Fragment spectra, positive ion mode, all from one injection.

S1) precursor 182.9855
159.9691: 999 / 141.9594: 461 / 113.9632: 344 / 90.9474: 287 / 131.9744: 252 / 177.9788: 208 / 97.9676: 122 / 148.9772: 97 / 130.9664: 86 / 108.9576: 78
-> Reads as inorganic or metal-containing ion. Retention 610 s.

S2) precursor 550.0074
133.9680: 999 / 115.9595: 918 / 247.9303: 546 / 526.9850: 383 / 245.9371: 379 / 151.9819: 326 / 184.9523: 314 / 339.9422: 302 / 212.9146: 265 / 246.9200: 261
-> Reads as inorganic or metal-containing ion. A better scan would help confirm this. Retention 621 s.

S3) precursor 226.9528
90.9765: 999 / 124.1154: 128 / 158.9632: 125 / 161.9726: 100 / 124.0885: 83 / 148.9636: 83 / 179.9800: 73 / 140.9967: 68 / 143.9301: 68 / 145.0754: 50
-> Probably not a sample metabolite as such: salt cluster ion, C3H3O6Na4+. A better scan would help confirm this. Retention 600 s.

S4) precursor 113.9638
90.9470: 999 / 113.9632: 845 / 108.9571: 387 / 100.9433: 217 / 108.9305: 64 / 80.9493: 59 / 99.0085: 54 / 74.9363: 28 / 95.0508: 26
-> Probably not a sample metabolite as such: iron adduct ion, FeC2H4NO+. Retention 637 s.

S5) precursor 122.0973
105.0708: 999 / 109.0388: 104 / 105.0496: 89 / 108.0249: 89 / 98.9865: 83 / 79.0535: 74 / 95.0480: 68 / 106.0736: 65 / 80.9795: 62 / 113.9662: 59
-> Ion formula C8H12N+; adduct and structure open. A better scan would help confirm this. Retention 656 s.
Assigned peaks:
  79.0535 C6H7+ (C2H5N lost)
  105.0708 C8H9+ (NH3 lost)

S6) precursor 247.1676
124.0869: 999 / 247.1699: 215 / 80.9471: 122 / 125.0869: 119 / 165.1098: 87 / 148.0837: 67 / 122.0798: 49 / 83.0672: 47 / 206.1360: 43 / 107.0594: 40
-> Best ion formula, uncertain: C12H19N6+. A better scan would help confirm this. Retention 597 s.
Assigned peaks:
  107.0594 C6H7N2+
  124.0869 C6H10N3+

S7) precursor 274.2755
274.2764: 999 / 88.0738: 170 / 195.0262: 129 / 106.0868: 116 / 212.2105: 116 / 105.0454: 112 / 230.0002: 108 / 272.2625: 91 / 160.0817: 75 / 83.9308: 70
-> Ion formula C16H36NO2+; adduct and structure open. A better scan would help confirm this. Retention 691 s.

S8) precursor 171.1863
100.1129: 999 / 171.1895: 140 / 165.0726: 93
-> Ion formula C10H23N2+; adduct and structure open. A better scan would help confirm this. Retention 600 s.
Assigned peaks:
  100.1129 C6H14N+ (C4H9N lost)

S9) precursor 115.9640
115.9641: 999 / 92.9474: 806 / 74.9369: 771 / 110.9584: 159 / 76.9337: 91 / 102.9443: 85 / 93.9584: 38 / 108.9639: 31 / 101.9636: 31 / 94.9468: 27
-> Reads as inorganic or metal-containing ion. Retention 602 s.

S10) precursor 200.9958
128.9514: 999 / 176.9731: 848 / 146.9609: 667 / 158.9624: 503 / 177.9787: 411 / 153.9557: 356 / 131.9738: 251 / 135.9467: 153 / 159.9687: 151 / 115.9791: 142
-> Reads as inorganic or metal-containing ion. Retention 618 s.

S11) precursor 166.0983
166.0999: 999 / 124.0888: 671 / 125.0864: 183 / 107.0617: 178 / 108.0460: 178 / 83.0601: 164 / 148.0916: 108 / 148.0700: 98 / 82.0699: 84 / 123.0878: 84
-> Formula candidates: C8H12N3O+ (41% of fragment height). Retention 597 s.

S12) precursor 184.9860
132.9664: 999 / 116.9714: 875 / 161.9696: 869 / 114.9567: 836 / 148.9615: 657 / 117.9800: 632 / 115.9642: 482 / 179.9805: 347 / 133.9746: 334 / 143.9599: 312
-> Reads as inorganic or metal-containing ion. Retention 602 s.

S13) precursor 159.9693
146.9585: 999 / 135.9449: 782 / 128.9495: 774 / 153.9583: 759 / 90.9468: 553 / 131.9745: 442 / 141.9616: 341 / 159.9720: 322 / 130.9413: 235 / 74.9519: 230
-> Reads as inorganic or metal-containing ion. Retention 646 s.

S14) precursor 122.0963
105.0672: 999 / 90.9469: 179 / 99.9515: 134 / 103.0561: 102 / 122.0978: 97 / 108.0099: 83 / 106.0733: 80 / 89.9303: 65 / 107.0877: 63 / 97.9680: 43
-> Ion formula C8H12N+; adduct and structure open. A better scan would help confirm this. Retention 692 s.

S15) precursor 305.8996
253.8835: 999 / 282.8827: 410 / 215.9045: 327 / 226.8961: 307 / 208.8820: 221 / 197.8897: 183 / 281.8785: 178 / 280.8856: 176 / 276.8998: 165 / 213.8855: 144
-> Reads as inorganic or metal-containing ion. Retention 614 s.

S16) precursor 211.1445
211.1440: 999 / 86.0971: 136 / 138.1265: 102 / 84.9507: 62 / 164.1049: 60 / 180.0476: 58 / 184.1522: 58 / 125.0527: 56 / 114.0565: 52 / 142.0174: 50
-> Best ion formula, uncertain: C11H19N2O2+. Retention 620 s.

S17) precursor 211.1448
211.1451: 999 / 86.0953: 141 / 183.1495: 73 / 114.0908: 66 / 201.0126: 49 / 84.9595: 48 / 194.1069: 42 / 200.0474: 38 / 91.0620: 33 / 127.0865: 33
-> Best ion formula, uncertain: C11H19N2O2+. Retention 652 s.

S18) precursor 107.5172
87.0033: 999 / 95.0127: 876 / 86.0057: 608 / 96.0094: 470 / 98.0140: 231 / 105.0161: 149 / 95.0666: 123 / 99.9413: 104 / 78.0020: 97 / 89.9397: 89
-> Unknown. Retention 612 s.

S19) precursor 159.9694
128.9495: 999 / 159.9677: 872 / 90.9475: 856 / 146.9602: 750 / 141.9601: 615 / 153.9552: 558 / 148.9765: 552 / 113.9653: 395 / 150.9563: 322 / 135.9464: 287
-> Reads as inorganic or metal-containing ion. A better scan would help confirm this. Retention 612 s.

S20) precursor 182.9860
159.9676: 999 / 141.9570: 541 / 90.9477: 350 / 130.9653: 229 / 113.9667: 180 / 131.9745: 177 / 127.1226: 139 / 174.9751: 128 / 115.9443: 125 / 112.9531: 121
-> Best ion formula, uncertain: C9H4NaOS+. A better scan would help confirm this. Some main peaks are unassigned, so the spectrum may be mixed. Retention 678 s.

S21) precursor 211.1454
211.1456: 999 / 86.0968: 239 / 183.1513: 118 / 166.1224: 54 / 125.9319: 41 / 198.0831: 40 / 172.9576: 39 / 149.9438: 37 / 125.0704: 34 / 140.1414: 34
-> Best ion formula, uncertain: C11H19N2O2+. Retention 684 s.

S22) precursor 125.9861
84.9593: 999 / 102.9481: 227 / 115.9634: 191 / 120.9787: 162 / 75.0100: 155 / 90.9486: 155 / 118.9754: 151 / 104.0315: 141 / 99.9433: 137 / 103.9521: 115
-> Reads as inorganic or metal-containing ion. A better scan would help confirm this. Retention 620 s.

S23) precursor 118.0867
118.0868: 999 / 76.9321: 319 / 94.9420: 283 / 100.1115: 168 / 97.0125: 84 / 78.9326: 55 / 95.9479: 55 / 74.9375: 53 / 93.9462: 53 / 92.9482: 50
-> Ion formula C5H12NO2+; adduct and structure open. A better scan would help confirm this. Retention 601 s.

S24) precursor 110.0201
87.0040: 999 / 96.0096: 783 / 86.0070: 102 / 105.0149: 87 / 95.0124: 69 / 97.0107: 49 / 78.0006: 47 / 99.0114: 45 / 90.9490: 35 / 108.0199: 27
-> Probably not a sample metabolite as such: magnesium adduct ion, MgC2H7O2Na+. A better scan would help confirm this. Retention 628 s.

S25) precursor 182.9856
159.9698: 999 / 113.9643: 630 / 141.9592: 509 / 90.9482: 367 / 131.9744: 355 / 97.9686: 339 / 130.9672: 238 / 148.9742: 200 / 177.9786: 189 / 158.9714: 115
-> Reads as inorganic or metal-containing ion. Retention 642 s.

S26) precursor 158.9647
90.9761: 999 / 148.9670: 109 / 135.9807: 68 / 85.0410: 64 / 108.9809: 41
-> Probably not a sample metabolite as such: salt cluster ion, C2H2O4Na3+. A better scan would help confirm this. Retention 601 s.

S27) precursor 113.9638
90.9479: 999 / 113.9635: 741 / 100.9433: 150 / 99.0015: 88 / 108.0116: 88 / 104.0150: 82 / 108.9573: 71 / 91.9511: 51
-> Reads as inorganic or metal-containing ion. Retention 671 s.

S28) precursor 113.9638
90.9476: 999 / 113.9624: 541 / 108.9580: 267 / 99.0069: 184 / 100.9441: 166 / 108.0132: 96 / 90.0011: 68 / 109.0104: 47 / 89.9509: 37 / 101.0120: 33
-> Reads as inorganic or metal-containing ion. Retention 604 s.

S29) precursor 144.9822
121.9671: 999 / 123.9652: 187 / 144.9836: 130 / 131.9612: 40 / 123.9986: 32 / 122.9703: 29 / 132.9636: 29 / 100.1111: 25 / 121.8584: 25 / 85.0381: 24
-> Reads as inorganic or metal-containing ion. Retention 584 s.

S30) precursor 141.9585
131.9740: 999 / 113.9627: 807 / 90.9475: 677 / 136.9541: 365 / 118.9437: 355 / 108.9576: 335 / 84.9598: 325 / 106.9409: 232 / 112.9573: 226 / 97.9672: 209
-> Reads as inorganic or metal-containing ion. A better scan would help confirm this. Retention 609 s.

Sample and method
Source: Escherichia coli
Acquired on: maXis 4G
Preparation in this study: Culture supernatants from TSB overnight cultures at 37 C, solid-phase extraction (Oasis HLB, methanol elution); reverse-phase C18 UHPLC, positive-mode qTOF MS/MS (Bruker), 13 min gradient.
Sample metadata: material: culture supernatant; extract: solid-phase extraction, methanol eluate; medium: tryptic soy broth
Project: AMG Bloom Attack
